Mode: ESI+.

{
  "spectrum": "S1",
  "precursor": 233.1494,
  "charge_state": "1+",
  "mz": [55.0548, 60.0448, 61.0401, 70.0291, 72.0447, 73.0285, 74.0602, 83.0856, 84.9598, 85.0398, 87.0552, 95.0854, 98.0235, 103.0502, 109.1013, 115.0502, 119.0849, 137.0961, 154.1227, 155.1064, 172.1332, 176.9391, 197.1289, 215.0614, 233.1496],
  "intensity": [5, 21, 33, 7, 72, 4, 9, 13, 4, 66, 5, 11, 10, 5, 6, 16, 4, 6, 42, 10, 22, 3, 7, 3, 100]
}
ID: Ion C10H21N2O4+, likely [M+H]+ of C10H20N2O4; structure open. It comes off at 1.7 min.
Peak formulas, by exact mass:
- m/z 233.1496 C10H21N2O4+ (precursor)
- m/z 197.1289 C10H17N2O2+ (2 H2O lost)
- m/z 172.1332 C9H18NO2+ (CH3NO2 lost)
- m/z 155.1064 C9H15O2+ (CH6N2O2 lost)
- m/z 154.1227 C9H16NO+ (CH5NO3 lost)
- m/z 137.0961 C9H13O+ (CH8N2O3 lost)
- m/z 119.0849 C9H11+ (CH10N2O4 lost)
- m/z 115.0502 C4H7N2O2+ (C6H14O2 lost)
- m/z 109.1013 C8H13+ (C2H8N2O4 lost)
- m/z 103.0502 C3H7N2O2+ (C7H14O2 lost)
- m/z 98.0235 C4H4NO2+ (C6H17NO2 lost)
- m/z 95.0854 C7H11+ (C3H10N2O4 lost)
- m/z 87.0552 C3H7N2O+ (C7H14O3 lost)
- m/z 85.0398 C3H5N2O+ (C7H16O3 lost)
- m/z 83.0856 C6H11+ (C4H10N2O4 lost)
- m/z 74.0602 C3H8NO+ (C7H13NO3 lost)
- m/z 73.0285 C3H5O2+ (C7H16N2O2 lost)
- m/z 72.0447 C3H6NO+ (C7H15NO3 lost)
- m/z 70.0291 C3H4NO+ (C7H17NO3 lost)
- m/z 60.0448 C2H6NO+ (C8H15NO3 lost)
- m/z 55.0548 C4H7+ (C6H14N2O4 lost)

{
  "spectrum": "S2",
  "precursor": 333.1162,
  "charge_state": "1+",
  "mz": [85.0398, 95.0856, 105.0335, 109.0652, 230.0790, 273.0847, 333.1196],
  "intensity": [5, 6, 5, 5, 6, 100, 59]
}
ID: Low-mass fragments fit 109.0652 C7H9O+, 95.0856 C7H11+, 85.0398 C3H5N2O+. It comes off at 2.7 min.

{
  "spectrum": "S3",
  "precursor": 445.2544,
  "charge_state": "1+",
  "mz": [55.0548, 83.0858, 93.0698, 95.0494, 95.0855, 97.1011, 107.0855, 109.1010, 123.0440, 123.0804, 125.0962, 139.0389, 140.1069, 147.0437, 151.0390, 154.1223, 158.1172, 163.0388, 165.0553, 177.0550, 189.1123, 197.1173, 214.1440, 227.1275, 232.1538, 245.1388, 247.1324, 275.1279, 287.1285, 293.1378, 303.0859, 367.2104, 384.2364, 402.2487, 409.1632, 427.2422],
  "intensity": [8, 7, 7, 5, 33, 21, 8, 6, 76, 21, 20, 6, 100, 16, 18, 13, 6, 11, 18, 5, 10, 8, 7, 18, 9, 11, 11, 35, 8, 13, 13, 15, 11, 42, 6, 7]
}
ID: Ion C21H37N2O8+, likely [M+H]+ of C21H36N2O8; structure open. It comes off at 3.4 min.
Peak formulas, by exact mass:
- m/z 402.2487 C20H36NO7+ (HNCO lost)
- m/z 367.2104 C20H31O6+ (CH6N2O2 lost)
- m/z 245.1388 C12H21O5+
- m/z 232.1538 C11H22NO4+
- m/z 227.1275 C12H19O4+
- m/z 214.1440 C11H20NO3+
- m/z 197.1173 C11H17O3+
- m/z 189.1123 C9H17O4+
- m/z 177.0550 C10H9O3+
- m/z 165.0553 C9H9O3+
- m/z 163.0388 C9H7O3+
- m/z 158.1172 C8H16NO2+
- m/z 154.1223 C9H16NO+
- m/z 151.0390 C8H7O3+
- m/z 147.0437 C9H7O2+
- m/z 140.1069 C8H14NO+
- m/z 139.0389 C7H7O3+
- m/z 125.0962 C8H13O+
- m/z 123.0804 C8H11O+
- m/z 123.0440 C7H7O2+
- m/z 109.1010 C8H13+
- m/z 107.0855 C8H11+
- m/z 97.1011 C7H13+
- m/z 95.0855 C7H11+
- m/z 95.0494 C6H7O+
- m/z 93.0698 C7H9+
- m/z 83.0858 C6H11+
- m/z 55.0548 C4H7+

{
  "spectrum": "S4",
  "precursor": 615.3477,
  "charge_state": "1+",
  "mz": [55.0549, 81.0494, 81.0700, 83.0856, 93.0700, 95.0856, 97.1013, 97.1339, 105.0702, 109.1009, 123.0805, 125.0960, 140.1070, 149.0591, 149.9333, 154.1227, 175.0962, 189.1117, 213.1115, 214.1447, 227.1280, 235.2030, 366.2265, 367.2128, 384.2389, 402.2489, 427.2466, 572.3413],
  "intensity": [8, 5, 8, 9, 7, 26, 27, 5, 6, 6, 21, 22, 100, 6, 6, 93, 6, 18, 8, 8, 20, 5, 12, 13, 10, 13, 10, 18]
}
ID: Ion formula probably C30H51N2O11+. It comes off at 4.2 min.
Peak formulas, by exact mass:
- m/z 572.3413 C29H50NO10+ (HNCO lost)
- m/z 402.2489 C20H36NO7+
- m/z 384.2389 C20H34NO6+
- m/z 367.2128 C20H31O6+
- m/z 366.2265 C20H32NO5+
- m/z 227.1280 C12H19O4+
- m/z 214.1447 C11H20NO3+
- m/z 213.1115 C11H17O4+
- m/z 189.1117 C9H17O4+
- m/z 175.0962 C8H15O4+
- m/z 154.1227 C9H16NO+
- m/z 149.0591 C9H9O2+
- m/z 140.1070 C8H14NO+
- m/z 125.0960 C8H13O+
- m/z 123.0805 C8H11O+
- m/z 109.1009 C8H13+
- m/z 105.0702 C8H9+
- m/z 97.1013 C7H13+
- m/z 95.0856 C7H11+
- m/z 93.0700 C7H9+
- m/z 83.0856 C6H11+
- m/z 81.0700 C6H9+
- m/z 55.0549 C4H7+

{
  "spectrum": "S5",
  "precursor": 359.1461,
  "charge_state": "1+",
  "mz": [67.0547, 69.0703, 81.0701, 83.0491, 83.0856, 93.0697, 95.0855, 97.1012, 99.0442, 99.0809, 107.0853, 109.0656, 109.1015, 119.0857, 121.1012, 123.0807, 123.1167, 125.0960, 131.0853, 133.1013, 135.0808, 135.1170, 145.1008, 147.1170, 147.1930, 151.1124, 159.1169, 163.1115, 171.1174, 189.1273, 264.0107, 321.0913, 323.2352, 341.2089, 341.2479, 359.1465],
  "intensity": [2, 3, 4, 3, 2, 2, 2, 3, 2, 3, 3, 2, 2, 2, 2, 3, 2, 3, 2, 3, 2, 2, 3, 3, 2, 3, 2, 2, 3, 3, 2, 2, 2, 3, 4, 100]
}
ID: Ion formula probably C18H24NaO6+. It comes off at 4.4 min.
Peak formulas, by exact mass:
- m/z 359.1465 C18H24NaO6+ (precursor)
- m/z 189.1273 C13H17O+ (C5H7NaO5 lost)
- m/z 171.1174 C13H15+ (C5H9NaO6 lost)
- m/z 163.1115 C11H15O+ (C7H9NaO5 lost)
- m/z 159.1169 C12H15+
- m/z 151.1124 C10H15O+
- m/z 147.1170 C11H15+
- m/z 145.1008 C11H13+
- m/z 135.1170 C10H15+
- m/z 135.0808 C9H11O+
- m/z 133.1013 C10H13+
- m/z 131.0853 C10H11+
- m/z 125.0960 C8H13O+
- m/z 123.1167 C9H15+
- m/z 123.0807 C8H11O+
- m/z 121.1012 C9H13+
- m/z 119.0857 C9H11+
- m/z 109.1015 C8H13+
- m/z 109.0656 C7H9O+
- m/z 107.0853 C8H11+
- m/z 99.0809 C6H11O+
- m/z 99.0442 C5H7O2+
- m/z 97.1012 C7H13+
- m/z 95.0855 C7H11+
- m/z 93.0697 C7H9+
- m/z 83.0856 C6H11+
- m/z 83.0491 C5H7O+
- m/z 81.0701 C6H9+
- m/z 69.0703 C5H9+
- m/z 67.0547 C5H7+

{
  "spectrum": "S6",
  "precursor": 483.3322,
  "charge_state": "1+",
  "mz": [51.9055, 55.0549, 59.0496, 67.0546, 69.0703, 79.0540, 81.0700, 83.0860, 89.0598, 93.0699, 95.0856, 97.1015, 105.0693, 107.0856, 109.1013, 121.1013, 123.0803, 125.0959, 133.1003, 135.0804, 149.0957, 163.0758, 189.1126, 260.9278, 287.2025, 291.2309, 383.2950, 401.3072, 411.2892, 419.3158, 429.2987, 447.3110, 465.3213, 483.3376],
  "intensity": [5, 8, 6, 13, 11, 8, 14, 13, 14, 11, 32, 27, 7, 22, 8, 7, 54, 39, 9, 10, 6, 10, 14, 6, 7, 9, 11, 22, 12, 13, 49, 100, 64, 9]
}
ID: Ion formula probably C27H47O7+. Another ion of the same compound would help confirm this. It comes off at 5.1 min.
Peak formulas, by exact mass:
- m/z 465.3213 C27H45O6+ (H2O lost)
- m/z 447.3110 C27H43O5+ (2 H2O lost)
- m/z 429.2987 C27H41O4+ (3 H2O lost)
- m/z 419.3158 C26H43O4+ (CH2O2 + H2O lost)
- m/z 411.2892 C27H39O3+ (H8O4 lost)
- m/z 383.2950 C26H39O2+ (CH8O5 lost)
- m/z 189.1126 C9H17O4+
- m/z 163.0758 C10H11O2+
- m/z 149.0957 C10H13O+
- m/z 135.0804 C9H11O+
- m/z 133.1003 C10H13+
- m/z 125.0959 C8H13O+
- m/z 123.0803 C8H11O+
- m/z 121.1013 C9H13+
- m/z 109.1013 C8H13+
- m/z 107.0856 C8H11+
- m/z 105.0693 C8H9+
- m/z 97.1015 C7H13+
- m/z 95.0856 C7H11+
- m/z 93.0699 C7H9+
- m/z 83.0860 C6H11+
- m/z 81.0700 C6H9+
- m/z 79.0540 C6H7+
- m/z 69.0703 C5H9+
- m/z 67.0546 C5H7+
- m/z 59.0496 C3H7O+
- m/z 55.0549 C4H7+

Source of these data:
Source: Homo sapiens
MS platform: Q Exactive
Sample metadata: material: skin swab; method: C18 reverse phase, positive ESI, Q Exactive; extract: ethanol-water (1:1); treatment: bacteriophage therapy with antibiotics; time: day 7; clinical group: Staphylococcus aureus device infection
Dataset: Bacteriophage
MassIVE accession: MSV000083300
